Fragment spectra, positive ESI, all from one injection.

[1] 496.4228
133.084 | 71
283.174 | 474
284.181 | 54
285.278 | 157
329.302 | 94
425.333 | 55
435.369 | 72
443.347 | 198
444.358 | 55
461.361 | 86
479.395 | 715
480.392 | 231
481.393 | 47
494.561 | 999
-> Neutral losses: NH3 to 479.395. Tentative composition C26H58NO7+. (p = 0.75). Retention time: 1835 s.

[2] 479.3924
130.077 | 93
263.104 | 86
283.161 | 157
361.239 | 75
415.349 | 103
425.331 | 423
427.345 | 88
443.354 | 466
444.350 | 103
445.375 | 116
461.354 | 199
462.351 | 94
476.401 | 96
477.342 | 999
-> Tentative composition C26H55O7+. This ion alone may not settle the call. Much of the strong signal is not assigned to this ion. Retention time: 1836 s.

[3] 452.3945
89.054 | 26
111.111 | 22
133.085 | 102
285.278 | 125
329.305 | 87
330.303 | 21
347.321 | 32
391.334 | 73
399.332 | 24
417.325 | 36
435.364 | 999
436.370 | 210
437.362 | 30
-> Neutral losses: NH3 to 435.364. Ion C24H54NO6+, likely [M+NH4]+ of C24H50O6; structure open. A better scan would help confirm this. (p = 0.74). Retention time: 1838 s.
Chance of each structure for C24H50O6 [M+NH4]+: CCCCCCCCCCCCCCOCCOCCOCCOCCOCCO (0.35) | none of these (0.65)

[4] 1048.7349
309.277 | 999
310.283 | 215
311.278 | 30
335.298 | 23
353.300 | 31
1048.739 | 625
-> Tentative composition C52H106NO19+. (p = 0.50). Retention time: 1848 s.
Chance of each structure for C52H102O19 [M+NH4]+: CCCCCCCCC=CCCCCCCCC(=O)OCCOCCOCCOCCOCCOCCOCCOCCOCCOCCOCCOCCOCCOCCOCCOCCOCCO (in silico) (0.20) | none of these (0.80)

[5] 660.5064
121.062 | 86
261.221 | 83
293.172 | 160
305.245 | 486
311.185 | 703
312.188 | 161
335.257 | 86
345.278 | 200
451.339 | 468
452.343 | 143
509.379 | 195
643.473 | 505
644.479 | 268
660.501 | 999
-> Neutral losses: NH3 to 643.473. Tentative composition C36H70NO9+. (p = 0.59). Retention time: 1850 s.

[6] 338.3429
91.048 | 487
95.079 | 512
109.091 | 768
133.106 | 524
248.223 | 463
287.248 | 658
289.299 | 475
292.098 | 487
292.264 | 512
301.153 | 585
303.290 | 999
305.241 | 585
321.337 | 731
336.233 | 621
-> Tentative composition C22H44NO+. A better scan would help confirm this. Much of the strong signal is not assigned to this ion. Retention time: 1852 s.

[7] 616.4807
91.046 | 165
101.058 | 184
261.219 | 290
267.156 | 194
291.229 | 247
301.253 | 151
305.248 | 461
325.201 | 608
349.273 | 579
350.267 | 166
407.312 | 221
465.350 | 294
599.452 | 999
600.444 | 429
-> Neutral losses: NH3 to 599.452. No formula scored well. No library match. Retention time: 1853 s.

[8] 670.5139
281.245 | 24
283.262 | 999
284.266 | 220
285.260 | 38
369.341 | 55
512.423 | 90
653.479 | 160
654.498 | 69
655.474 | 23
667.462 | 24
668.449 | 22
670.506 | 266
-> [M+NH4]+ of C34H68O11; a weak lead is CCCCCCCCCCCCCCCC(=O)OCCOCCOCCOCCOCCOCCOCCOCCOCCO or something close to it. (p = 0.68). Retention time: 1868 s.
Chance of each structure for C34H68O11 [M+NH4]+: CCCCCCCCCCCCCCCC(=O)OCCOCCOCCOCCOCCOCCOCCOCCOCCO (0.68) | none of these (0.32)

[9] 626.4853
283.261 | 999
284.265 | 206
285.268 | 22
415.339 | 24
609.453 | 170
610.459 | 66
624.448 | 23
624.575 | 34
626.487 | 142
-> Neutral losses: NH3 to 609.453. Likely CCCCCCCCCCCCCCCC(=O)OCCOCCOCCOCCOCCOCCOCCOCCO or a close isomer (C32H64O10, [M+NH4]+). (p = 0.73). Retention time: 1874 s.
Chance of each structure for C32H64O10 [M+NH4]+: CCCCCCCCCCCCCCCC(=O)OCCOCCOCCOCCOCCOCCOCCOCCO (0.73) | none of these (0.27)

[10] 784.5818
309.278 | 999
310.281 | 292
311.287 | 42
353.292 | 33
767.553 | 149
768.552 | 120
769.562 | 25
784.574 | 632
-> Neutral losses: NH3 to 767.553. Ion C40H82NO13+, likely [M+NH4]+ of C40H78O13; structure open. (p = 0.81). Retention time: 1877 s.
Chance of each structure for C40H78O13 [M+NH4]+: CCCCCCCCC=CCCCCCCCC(=O)OCCOCCOCCOCCOCCOCCOCCOCCOCCOCCOCCO (in silico) (0.20) | none of these (0.80)

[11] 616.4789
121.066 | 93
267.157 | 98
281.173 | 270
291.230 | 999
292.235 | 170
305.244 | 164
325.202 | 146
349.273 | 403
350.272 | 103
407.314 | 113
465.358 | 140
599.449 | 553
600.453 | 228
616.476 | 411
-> Neutral losses: NH3 to 599.449. No formula scored well. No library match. Retention time: 1883 s.

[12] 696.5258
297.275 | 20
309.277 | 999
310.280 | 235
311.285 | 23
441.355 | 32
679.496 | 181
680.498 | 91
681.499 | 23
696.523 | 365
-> Neutral losses: NH3 to 679.496. [M+NH4]+ of C36H70O11; a weak lead is CCCCCCCCC=CCCCCCCCC(=O)OCCOCCOCCOCCOCCOCCOCCOCCOCCO or something close to it. (p = 0.57). Retention time: 1886 s.
Chance of each structure for C36H70O11 [M+NH4]+: CCCCCCCCC=CCCCCCCCC(=O)OCCOCCOCCOCCOCCOCCOCCOCCOCCO (0.57) | none of these (0.43)

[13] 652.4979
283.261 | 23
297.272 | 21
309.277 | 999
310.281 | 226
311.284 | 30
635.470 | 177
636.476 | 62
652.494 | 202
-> Neutral losses: NH3 to 635.470. [M+NH4]+ of C34H66O10; a weak lead is CCCCCCCCC=CCCCCCCCC(=O)OCCOCCOCCOCCOCCOCCOCCOCCO or something close to it. (p = 0.61). Retention time: 1890 s.
Chance of each structure for C34H66O10 [M+NH4]+: CCCCCCCCC=CCCCCCCCC(=O)OCCOCCOCCOCCOCCOCCOCCOCCO (0.61) | none of these (0.39)

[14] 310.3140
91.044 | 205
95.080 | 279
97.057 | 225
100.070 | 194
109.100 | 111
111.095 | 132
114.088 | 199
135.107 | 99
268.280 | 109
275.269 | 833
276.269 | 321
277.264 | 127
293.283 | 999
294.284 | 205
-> Tentative composition C20H40NO+. Retention time: 1911 s.

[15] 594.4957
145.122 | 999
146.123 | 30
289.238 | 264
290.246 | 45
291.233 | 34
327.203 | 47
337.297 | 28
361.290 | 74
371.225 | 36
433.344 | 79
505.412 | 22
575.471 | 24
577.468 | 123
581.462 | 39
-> Neutral losses: NH3 to 577.468. Ion C32H68NO8+, likely [M+NH4]+ of C32H64O8; structure open. (p = 0.88). Retention time: 1912 s.
Chance of each structure for C32H64O8 [M+NH4]+: 1,6,11,16,21,26,31,36-octaoxacyclotetracontane, C1CCOCCCCOCCCCOCCCCOCCCCOCCCCOCCCCOCCCCOC1 (0.38) | none of these (0.62)

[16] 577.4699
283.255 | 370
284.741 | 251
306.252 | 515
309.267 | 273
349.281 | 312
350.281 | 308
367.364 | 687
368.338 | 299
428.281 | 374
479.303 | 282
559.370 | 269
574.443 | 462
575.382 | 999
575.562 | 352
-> Ion formula C32H65O8+; adduct and structure open. This ion alone may not settle the call. Retention time: 1913 s.

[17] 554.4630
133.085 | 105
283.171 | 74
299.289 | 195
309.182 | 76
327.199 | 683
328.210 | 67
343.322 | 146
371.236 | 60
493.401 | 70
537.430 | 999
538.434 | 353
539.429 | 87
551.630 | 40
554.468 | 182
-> Tentative composition C29H64NO8+. A better scan would help confirm this. Retention time: 1914 s.

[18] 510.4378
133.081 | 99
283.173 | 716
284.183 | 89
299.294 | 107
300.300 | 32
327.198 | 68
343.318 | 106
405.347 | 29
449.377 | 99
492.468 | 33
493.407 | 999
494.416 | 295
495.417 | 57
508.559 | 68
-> Neutral losses: NH3 to 493.407. Ion C27H60NO7+, likely [M+NH4]+ of C27H56O7; structure open. A better scan would help confirm this. (p = 0.73). Retention time: 1915 s.

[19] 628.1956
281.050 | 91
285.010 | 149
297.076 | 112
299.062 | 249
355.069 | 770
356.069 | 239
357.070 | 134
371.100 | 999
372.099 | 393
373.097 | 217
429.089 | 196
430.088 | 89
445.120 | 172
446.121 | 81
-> Likely siloxane background ion. (p = 0.95). Retention time: 1922 s.

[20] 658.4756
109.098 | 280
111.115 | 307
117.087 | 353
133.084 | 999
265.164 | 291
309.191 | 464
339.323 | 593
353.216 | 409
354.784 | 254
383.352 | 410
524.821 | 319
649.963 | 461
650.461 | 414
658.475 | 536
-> Tentative composition C32H68NO12+. (p = 0.58). Retention time: 1923 s.
Chance of each structure for C32H64O12 [M+NH4]+: CCCCCCCCCCCC(=O)OCCOCCOCCOCCOCCOCCOCCOCCOCCOCCO (0.18) | none of these (0.82)

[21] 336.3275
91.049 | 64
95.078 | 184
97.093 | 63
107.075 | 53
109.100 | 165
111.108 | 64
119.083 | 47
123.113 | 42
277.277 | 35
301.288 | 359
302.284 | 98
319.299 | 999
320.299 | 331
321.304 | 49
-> Neutral losses: NH3 to 319.299, H2O + NH3 to 301.288. Tentative composition C22H42NO+. (p = 0.74). Retention time: 1930 s.

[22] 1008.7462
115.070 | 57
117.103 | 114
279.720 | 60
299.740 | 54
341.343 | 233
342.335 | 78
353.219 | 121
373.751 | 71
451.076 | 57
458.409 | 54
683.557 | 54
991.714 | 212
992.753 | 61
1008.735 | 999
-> Neutral losses: NH3 to 991.714. Tentative composition C50H106NO18+. A better scan would help confirm this. (p = 0.82). Retention time: 1943 s.

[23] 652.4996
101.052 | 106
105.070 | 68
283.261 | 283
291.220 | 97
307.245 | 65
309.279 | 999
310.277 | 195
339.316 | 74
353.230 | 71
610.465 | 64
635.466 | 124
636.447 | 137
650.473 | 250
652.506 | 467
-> Neutral losses: NH3 to 635.466. Candidate ion formulas, none certain: C41H66NO5+, score 0.24. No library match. Retention time: 1955 s.

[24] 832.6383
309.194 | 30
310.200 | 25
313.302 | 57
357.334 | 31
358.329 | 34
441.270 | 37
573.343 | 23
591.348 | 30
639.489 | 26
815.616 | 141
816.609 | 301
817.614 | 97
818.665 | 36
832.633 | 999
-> Neutral losses: NH3 to 815.616. Tentative composition C42H90NO14+. A better scan would help confirm this. (p = 0.79). Retention time: 1956 s.

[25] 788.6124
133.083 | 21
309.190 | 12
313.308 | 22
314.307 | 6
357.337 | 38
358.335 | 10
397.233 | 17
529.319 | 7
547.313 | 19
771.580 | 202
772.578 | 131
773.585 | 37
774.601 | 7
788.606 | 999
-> Neutral losses: NH3 to 771.580. Tentative composition C40H86NO13+. (p = 0.77). Retention time: 1962 s.

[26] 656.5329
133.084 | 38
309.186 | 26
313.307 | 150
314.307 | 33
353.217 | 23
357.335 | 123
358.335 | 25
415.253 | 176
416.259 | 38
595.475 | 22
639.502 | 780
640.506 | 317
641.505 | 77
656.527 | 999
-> Neutral losses: NH3 to 639.502. Tentative composition C34H74NO10+. (p = 0.83). Retention time: 1974 s.

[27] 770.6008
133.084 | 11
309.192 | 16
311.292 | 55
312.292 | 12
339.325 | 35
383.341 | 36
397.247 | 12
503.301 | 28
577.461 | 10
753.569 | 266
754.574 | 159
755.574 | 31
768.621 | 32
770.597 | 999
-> Neutral losses: NH3 to 753.569. Tentative composition C40H84NO12+. (p = 0.73). Retention time: 1975 s.

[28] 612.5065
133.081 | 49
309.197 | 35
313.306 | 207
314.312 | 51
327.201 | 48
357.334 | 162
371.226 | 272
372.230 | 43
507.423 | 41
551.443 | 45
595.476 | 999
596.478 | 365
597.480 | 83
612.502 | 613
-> Neutral losses: NH3 to 595.476. Tentative composition C32H70NO9+. (p = 0.81). Retention time: 1980 s.

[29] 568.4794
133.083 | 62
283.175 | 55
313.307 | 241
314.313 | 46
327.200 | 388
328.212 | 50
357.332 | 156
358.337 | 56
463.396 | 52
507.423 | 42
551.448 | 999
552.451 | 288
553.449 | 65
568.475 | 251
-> Neutral losses: NH3 to 551.448. [M+NH4]+ of C30H62O8; a weak lead is CCCCCCCCCCCCCCCCOCCOCCOCCOCCOCCOCCOCCO or something close to it. Class: Organooxygen compounds. (p = 0.52). Retention time: 1983 s.
Chance of each structure for C30H62O8 [M+NH4]+: CCCCCCCCCCCCCCCCOCCOCCOCCOCCOCCOCCOCCO (0.52) | CCCCCCCCC(CCCCCC)COCCOCCOCCOCCOCCOCCOCCO (0.04) | none of these (0.44)

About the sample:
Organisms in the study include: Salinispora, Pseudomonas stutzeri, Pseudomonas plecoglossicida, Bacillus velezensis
Acquired on: micrOTOF-Q II
Preparation in this study: Cultivation in A1 liquid medium, ethyl acetate extraction, LC-MS on micrOTOF-Q II.
Sample: material: culture extract; medium: A1 liquid medium; extract: ethyl acetate
Title: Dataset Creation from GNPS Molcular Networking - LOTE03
